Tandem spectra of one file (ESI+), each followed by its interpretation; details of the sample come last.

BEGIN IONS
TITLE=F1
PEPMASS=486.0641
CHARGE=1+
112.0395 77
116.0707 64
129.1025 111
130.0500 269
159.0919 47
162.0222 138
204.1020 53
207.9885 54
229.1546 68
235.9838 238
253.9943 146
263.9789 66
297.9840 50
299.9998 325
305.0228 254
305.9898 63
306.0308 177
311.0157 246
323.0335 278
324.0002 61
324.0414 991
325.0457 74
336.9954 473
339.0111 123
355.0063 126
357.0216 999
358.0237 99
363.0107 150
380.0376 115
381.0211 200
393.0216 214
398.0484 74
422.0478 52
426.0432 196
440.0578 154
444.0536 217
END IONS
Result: Precursor loses C2H2O to 444.0536, CH2O2 to 440.0578, C2H4O2 to 426.0432, C5H7NO3 to 357.0216. Small ions: 130.0500 C5H8NO3+, 129.1025 C6H13N2O+, 116.0707 C5H10NO2+, 112.0395 C5H6NO2+. Candidate ion formulas, none certain: C18H20N3O9S2+ (score 0.18, explains 100%); C15H21NO15P+ (score 0.13, explains 100%); C17H16N3O14+ (score 0.08, explains 96%). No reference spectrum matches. RT 3.0 min.

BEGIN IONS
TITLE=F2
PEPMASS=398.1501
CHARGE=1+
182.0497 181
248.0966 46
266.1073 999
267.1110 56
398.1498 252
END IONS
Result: [M+H]+ of C16H23N5O5S, probably 2-Methylthioribosyl-trans-zeatin, CSc1nc(NCC=C(C)CO)c2ncn(C3OC(CO)C(O)C3O)c2n1. RT 3.2 min.
Annotated peaks: 182.0497 = C6H8N5S+; 248.0966 = C11H14N5S+; 266.1073 = C11H16N5OS+ (*n1cnc2c(NCC=C(C)CO)nc(SC)nc21); 398.1498 = C16H24N5O5S+ (precursor)
Candidates for C16H23N5O5S [M+H]+, with the chance of each: 71% 2-Methylthioribosyl-trans-zeatin, CSc1nc(NCC=C(C)CO)c2ncn(C3OC(CO)C(O)C3O)c2n1; 29% not listed

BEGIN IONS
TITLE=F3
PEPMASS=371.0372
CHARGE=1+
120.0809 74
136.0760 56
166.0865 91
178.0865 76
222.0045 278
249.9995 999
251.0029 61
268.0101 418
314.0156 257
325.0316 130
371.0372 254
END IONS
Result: Ion formula probably C14H15N2O6S2+. RT 3.4 min.
Annotated peaks: 120.0809 = C8H10N+; 136.0760 = C8H10NO+; 166.0865 = C9H12NO2+; 178.0865 = C10H12NO2+; 249.9995 = C11H8NO2S2+; 268.0101 = C11H10NO3S2+; 314.0156 = C12H12NO5S2+ (C2H3NO lost); 325.0316 = C13H13N2O4S2+ (CH2O2 lost); 371.0372 = C14H15N2O6S2+ (precursor)

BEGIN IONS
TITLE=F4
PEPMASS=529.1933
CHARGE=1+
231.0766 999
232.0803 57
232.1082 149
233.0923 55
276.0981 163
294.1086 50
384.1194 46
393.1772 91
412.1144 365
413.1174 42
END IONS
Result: Ion formula probably C25H29N4O9+. This ion alone may not settle the call. RT 3.5 min.
Annotated peaks: 231.0766 = C12H11N2O3+; 232.1082 = C12H14N3O2+; 233.0923 = C12H13N2O3+; 276.0981 = C13H14N3O4+; 294.1086 = C13H16N3O5+; 384.1194 = C19H18N3O6+; 393.1772 = C18H25N4O6+; 412.1144 = C20H18N3O7+

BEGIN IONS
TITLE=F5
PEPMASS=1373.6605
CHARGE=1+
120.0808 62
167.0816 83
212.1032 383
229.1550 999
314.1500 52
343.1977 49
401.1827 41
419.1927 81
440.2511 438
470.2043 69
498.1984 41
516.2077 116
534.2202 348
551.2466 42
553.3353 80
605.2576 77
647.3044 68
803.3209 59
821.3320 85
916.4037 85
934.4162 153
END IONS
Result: Small ions: 167.0816 C8H11N2O2+, 120.0808 C8H10N+. No confident formula. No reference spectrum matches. RT 3.7 min.

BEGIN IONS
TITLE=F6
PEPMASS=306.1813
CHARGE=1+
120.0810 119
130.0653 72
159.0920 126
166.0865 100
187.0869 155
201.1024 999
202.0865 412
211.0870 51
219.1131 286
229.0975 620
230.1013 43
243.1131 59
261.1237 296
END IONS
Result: Ion formula probably C16H24N3O3+. This ion alone may not settle the call. RT 3.8 min.
Annotated peaks: 120.0810 = C8H10N+; 130.0653 = C9H8N+; 159.0920 = C10H11N2+; 166.0865 = C9H12NO2+; 187.0869 = C11H11N2O+; 201.1024 = C12H13N2O+; 202.0865 = C12H12NO2+; 211.0870 = C13H11N2O+ (C3H13NO2 lost); 219.1131 = C12H15N2O2+ (C4H9NO lost); 229.0975 = C13H13N2O2+ (C3H11NO lost); 243.1131 = C14H15N2O2+ (C2H9NO lost); 261.1237 = C14H17N2O3+ (C2H7N lost)

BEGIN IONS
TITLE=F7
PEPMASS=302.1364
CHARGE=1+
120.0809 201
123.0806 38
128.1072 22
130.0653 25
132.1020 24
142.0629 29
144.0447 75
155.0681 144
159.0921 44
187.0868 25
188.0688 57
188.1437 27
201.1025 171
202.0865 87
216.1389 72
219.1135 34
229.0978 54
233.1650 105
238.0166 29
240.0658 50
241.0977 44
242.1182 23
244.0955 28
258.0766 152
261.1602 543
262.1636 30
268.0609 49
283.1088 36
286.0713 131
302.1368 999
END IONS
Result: Composition C15H21NNaO4+; not identified further. This ion alone may not settle the call. RT 3.8 min.

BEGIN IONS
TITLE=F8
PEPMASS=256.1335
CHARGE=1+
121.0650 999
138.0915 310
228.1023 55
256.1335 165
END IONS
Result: [M+H]+ of C16H17NO2; best candidate, uncertain: N-[2-(4-hydroxyphenyl)ethyl]-2-phenylacetamide, O=C(Cc1ccccc1)NCCc1ccc(O)cc1. RT 4.0 min.
Annotated peaks: 121.0650 = C8H9O+; 138.0915 = C8H12NO+; 228.1023 = C14H14NO2+ (C2H4 lost); 256.1335 = C16H18NO2+ (precursor)
Candidates for C16H17NO2 [M+H]+, with the chance of each: 65% N-[2-(4-hydroxyphenyl)ethyl]-2-phenylacetamide, O=C(Cc1ccccc1)NCCc1ccc(O)cc1; 35% not listed

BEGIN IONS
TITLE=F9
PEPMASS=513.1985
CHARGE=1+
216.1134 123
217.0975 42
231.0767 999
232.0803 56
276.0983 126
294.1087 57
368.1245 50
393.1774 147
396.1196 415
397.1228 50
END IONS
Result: Candidate ion formulas, none certain: C25H29N4O8+ (score 0.12, explains 93%). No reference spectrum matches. RT 4.0 min.

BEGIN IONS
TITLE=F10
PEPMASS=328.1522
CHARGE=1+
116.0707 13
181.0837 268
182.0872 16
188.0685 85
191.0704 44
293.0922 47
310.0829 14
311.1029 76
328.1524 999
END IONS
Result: Ion formula probably C17H23NNaO4+. RT 4.1 min.
Annotated peaks: 116.0707 = C5H10NO2+; 181.0837 = C8H14NaO3+; 188.0685 = C9H11NNaO2+; 191.0704 = C11H11O3+; 328.1524 = C17H23NNaO4+ (precursor)
Candidates for C17H23NO4 [M+Na]+, with the chance of each: 10% CCC1(C)OC(=O)N2CCc3cc(OC)c(OC)cc3C21C; 4% C#CC(C)(C)NC(=O)CCc1cc(OC)c(OC)c(OC)c1 (in silico); 86% not listed

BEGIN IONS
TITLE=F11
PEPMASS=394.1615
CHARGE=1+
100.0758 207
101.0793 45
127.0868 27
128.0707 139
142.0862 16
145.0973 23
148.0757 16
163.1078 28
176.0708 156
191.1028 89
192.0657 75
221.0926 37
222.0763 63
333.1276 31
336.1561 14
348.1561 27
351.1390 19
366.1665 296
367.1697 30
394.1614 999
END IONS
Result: C18H24N3O7+; most likely C18H23N3O7 as [M+H]+. No structure assigned. RT 4.1 min.
Annotated peaks: 100.0758 = C5H10NO+; 127.0868 = C6H11N2O+; 128.0707 = C6H10NO2+; 142.0862 = C7H12NO2+; 145.0973 = C6H13N2O2+; 148.0757 = C9H10NO+; 163.1078 = C6H15N2O3+; 176.0708 = C10H10NO2+; 191.1028 = C7H15N2O4+; 192.0657 = C10H10NO3+; 221.0926 = C11H13N2O3+; 222.0763 = C11H12NO4+; 336.1561 = C16H22N3O5+ (C2H2O2 lost); 348.1561 = C17H22N3O5+ (CH2O2 lost); 366.1665 = C17H24N3O6+ (CO lost); 394.1614 = C18H24N3O7+ (precursor)
Candidates for C18H23N3O7 [M+H]+, with the chance of each: 13% CC1OC(c2ccccc2O)=NC1C(=O)NC(CCCCN(O)C=O)C(=O)O (in silico); 87% not listed

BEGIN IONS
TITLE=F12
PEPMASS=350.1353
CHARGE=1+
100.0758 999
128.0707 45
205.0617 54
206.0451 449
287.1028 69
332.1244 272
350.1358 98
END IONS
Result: C16H20N3O6+; most likely C16H19N3O6 as [M+H]+. No structure assigned. RT 4.2 min.
Annotated peaks: 100.0758 = C5H10NO+; 128.0707 = C6H10NO2+; 205.0617 = C10H9N2O3+; 206.0451 = C10H8NO4+; 287.1028 = C15H15N2O4+ (CH5NO2 lost); 332.1244 = C16H18N3O5+ (H2O lost); 350.1358 = C16H20N3O6+ (precursor)

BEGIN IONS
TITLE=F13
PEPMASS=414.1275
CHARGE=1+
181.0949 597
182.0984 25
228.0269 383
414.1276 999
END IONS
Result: C18H21N3NaO7+; most likely C18H21N3O7 as [M+Na]+. No structure assigned. This ion alone may not settle the call. RT 4.2 min.
Annotated peaks: 181.0949 = C7H14N2NaO2+; 228.0269 = C10H7NNaO4+; 414.1276 = C18H21N3NaO7+ (precursor)

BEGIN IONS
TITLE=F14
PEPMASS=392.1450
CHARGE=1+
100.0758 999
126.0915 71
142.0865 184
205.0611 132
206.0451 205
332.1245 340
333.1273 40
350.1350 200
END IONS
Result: C18H22N3O7+; most likely C18H21N3O7 as [M+H]+. No structure assigned. Likely class: Carboxylic acids and derivatives. RT 4.3 min.
Annotated peaks: 100.0758 = C5H10NO+; 126.0915 = C7H12NO+; 142.0865 = C7H12NO2+; 205.0611 = C10H9N2O3+; 206.0451 = C10H8NO4+; 332.1245 = C16H18N3O5+ (C2H4O2 lost); 350.1350 = C16H20N3O6+ (C2H2O lost)
Candidates for C18H21N3O7 [M+H]+, with the chance of each: 19% CC(=O)N(O)CCCCC(NC(=O)c1coc(-c2ccccc2O)n1)C(=O)O (in silico); 81% not listed

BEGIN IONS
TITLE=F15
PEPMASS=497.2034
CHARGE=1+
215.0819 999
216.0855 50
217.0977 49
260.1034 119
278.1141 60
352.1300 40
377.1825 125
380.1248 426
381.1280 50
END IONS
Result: Candidate ion formulas, none certain: C25H29N4O7+ (score 0.12, explains 93%). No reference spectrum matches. RT 4.5 min.

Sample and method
Source: Streptomyces sp.
Acquired on: Q Exactive
Method: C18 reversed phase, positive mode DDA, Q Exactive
Material: culture extract
Time: 14 days
Extract: methanol
Medium: ISP-2 agar
Data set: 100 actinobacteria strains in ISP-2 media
Keywords: Streptomyces, Natural Products, Actinobacteria
